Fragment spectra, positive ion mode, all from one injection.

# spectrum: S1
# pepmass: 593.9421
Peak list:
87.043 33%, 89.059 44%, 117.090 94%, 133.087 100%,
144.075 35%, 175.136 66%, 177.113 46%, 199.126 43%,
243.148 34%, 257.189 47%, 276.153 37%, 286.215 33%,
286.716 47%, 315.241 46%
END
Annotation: By mass alone: 133.087 C6H13O3+, 89.059 C4H9O2+, 87.043 C4H7O2+. No confident formula. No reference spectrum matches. RT 537 s.

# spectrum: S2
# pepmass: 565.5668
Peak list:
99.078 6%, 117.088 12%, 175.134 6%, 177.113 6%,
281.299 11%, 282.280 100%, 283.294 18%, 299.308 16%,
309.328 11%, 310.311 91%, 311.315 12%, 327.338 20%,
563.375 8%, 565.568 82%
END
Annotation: Likely N-[2-(hexadecanoylamino)ethyl]octadecanamide, CCCCCCCCCCCCCCCCCC(=O)NCCNC(=O)CCCCCCCCCCCCCCC or a close isomer (C36H72N2O2, [M+H]+). Likely class: Fatty Acyls. A better scan would help confirm this. RT 535 s.
Ranked candidates for C36H72N2O2 [M+H]+: N-[2-(hexadecanoylamino)ethyl]octadecanamide, CCCCCCCCCCCCCCCCCC(=O)NCCNC(=O)CCCCCCCCCCCCCCC 0.74; not listed 0.26
Annotated peaks: 565.568 = precursor; 327.338 = C20H43N2O+; 310.311 = C20H40NO+; 282.280 = C18H36NO+

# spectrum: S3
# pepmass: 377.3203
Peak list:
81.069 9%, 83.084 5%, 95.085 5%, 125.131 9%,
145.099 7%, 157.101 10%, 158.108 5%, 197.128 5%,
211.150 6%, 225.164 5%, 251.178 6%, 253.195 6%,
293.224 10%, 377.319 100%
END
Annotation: Best ion formula, uncertain: C28H41+. RT 536 s.

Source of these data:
Organism: Homo sapiens
Mass spectrometer: maXis
Preparation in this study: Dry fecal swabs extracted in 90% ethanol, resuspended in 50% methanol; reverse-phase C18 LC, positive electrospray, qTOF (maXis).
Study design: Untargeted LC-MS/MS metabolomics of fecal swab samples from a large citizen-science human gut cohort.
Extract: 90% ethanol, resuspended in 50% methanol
Material: feces
Data set: AmericanGut3K dataset
Repository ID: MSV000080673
